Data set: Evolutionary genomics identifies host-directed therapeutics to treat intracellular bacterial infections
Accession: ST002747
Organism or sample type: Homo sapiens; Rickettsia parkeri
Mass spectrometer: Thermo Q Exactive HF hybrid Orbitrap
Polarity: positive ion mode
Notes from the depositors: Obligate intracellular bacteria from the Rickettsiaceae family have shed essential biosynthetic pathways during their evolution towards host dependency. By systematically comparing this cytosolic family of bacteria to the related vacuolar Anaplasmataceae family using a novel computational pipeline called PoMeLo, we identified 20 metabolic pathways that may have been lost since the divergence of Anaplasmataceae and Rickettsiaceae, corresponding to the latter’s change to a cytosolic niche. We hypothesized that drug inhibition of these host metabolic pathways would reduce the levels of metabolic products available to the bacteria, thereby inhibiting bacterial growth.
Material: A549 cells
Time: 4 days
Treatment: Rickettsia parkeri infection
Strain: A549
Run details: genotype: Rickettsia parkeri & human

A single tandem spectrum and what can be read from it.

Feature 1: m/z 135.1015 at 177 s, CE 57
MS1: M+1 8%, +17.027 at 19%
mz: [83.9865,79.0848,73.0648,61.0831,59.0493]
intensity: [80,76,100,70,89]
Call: C6H15O3+; most likely C6H14O3 as [M+H]+. No structure assigned. Much of the strong signal is not assigned to this ion.
